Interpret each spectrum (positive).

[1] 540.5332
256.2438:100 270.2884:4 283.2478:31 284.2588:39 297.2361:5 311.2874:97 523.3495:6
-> Ion formula C34H70NO3+; adduct and structure open. A better scan would help confirm this. Elutes at 23.5 min.

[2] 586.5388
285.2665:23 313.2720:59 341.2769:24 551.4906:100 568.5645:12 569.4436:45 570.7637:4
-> Best ion formula, uncertain: C35H72NO5+. Elutes at 23.3 min.

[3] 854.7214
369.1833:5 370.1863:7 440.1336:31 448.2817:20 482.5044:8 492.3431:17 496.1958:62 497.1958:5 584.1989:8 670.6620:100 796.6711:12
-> Best ion formula, uncertain: C54H96NO6+. Elutes at 17.4 min.

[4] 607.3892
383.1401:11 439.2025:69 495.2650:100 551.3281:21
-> Ion C38H56O4P+, likely [M+H]+ of C38H55O4P; structure open. Confidence 0.88. Elutes at 18.2 min.
Structure candidates for C38H55O4P [M+H]+, most likely first: CC(C)(C)c1ccc(OP(=O)(Oc2ccc(C(C)(C)C)cc2C(C)(C)C)Oc2ccc(C(C)(C)C)cc2C(C)(C)C)cc1 (in silico) (0.16); (2-tert-butylphenyl) bis(2,4-ditert-butylphenyl) phosphate, CC(C)(C)c1ccc(OP(=O)(Oc2ccccc2C(C)(C)C)Oc2ccc(C(C)(C)C)cc2C(C)(C)C)c(C(C)(C)C)c1 (0.04); other (0.80)
Peak assignments: m/z 551.3281 C34H48O4P+ (C4H8 lost); m/z 495.2650 C30H40O4P+ (C8H16 lost); m/z 439.2025 C26H32O4P+ (C12H24 lost); m/z 383.1401 C22H24O4P+

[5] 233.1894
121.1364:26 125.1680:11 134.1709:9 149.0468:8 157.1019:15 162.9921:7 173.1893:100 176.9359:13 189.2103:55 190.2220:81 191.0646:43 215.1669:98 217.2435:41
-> No confident match or formula. Elutes at 17.7 min.

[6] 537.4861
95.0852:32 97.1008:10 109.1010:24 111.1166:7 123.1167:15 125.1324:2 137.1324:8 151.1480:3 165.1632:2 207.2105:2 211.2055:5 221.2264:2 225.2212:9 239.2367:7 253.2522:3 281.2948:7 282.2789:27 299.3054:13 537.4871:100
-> Fragments with one fitting formula: 151.1480 C11H19+, 137.1324 C10H17+, 125.1324 C9H17+, 123.1167 C9H15+, 111.1166 C8H15+, 109.1010 C8H13+, 97.1008 C7H13+, 95.0852 C7H11+. Elutes at 22.6 min.

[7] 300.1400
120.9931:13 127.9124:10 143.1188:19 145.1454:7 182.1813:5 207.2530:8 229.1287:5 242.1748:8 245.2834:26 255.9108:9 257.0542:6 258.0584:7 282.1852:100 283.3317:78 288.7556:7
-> Fragments with one fitting formula: 145.1454 C6H17N4+, 143.1188 C7H15N2O+. Elutes at 23.0 min.

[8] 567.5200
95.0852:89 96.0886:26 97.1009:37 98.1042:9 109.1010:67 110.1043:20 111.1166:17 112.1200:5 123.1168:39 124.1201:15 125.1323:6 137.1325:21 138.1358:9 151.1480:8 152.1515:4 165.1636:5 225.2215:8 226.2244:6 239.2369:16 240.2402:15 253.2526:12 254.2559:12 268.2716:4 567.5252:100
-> Fragments with one fitting formula: 165.1636 C12H21+, 151.1480 C11H19+, 137.1325 C10H17+, 125.1323 C9H17+, 123.1168 C9H15+, 111.1166 C8H15+, 109.1010 C8H13+, 97.1009 C7H13+, 95.0852 C7H11+. Elutes at 23.7 min.

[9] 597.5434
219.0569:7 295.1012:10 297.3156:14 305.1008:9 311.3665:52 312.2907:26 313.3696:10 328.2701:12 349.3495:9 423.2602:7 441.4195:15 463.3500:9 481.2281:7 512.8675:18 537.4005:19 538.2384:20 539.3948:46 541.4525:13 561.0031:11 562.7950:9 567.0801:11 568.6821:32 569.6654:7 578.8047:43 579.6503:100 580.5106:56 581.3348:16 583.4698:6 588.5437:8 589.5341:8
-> Best ion formula, uncertain: C37H73O5+. This ion alone may not settle the call. Elutes at 24.2 min.

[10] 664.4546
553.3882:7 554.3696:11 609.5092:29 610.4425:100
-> Best ion formula, uncertain: C42H64O4P+. The selected precursor is its M+1 isotope peak. Elutes at 21.1 min.

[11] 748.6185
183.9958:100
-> Best ion formula, uncertain: C42H87NO7P+. A better scan would help confirm this. Elutes at 22.7 min.

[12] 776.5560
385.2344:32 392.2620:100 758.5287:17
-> Ion formula C45H79NO7P+; adduct and structure open. A better scan would help confirm this. Elutes at 21.5 min.

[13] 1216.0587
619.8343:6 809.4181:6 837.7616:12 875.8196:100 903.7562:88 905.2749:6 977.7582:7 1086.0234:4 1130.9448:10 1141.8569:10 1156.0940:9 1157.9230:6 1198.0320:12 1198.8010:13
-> Best ion formula, uncertain: C74H144NaO10+. This ion alone may not settle the call. Elutes at 24.2 min.

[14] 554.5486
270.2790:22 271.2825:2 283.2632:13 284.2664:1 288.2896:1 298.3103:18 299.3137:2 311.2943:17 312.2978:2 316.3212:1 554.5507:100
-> Formula candidates: C35H72NO3+ 0.45. Elutes at 23.9 min.

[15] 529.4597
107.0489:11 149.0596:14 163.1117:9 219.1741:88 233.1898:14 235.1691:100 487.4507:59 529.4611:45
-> Best ion formula, uncertain: C35H61O3+. Confidence 0.66. Elutes at 22.3 min.
Structure candidates for C35H60O3 [M+H]+, most likely first: CCCCCCCCCCCCCCCCCCOC(=O)C=Cc1cc(C(C)(C)C)c(O)c(C(C)(C)C)c1 (0.12); other (0.88)
Peak assignments: m/z 529.4611 precursor; m/z 487.4507 C33H59O2+ (C2H2O lost); m/z 235.1691 C15H23O2+; m/z 233.1898 C16H25O+; m/z 219.1741 C15H23O+; m/z 163.1117 C11H15O+; m/z 149.0596 C9H9O2+; m/z 107.0489 C7H7O+

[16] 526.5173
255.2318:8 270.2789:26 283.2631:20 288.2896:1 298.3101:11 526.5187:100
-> Ion C33H68NO3+, likely [M+H]+ of C33H67NO3; structure open. Confidence 0.88. Elutes at 22.8 min.
Peak assignments: m/z 526.5187 precursor; m/z 298.3101 C19H40NO+; m/z 288.2896 C17H38NO2+; m/z 283.2631 C18H35O2+; m/z 270.2789 C17H36NO+; m/z 255.2318 C16H31O2+

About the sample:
Mass spectrometer: LTQ Velos ETD
Sample: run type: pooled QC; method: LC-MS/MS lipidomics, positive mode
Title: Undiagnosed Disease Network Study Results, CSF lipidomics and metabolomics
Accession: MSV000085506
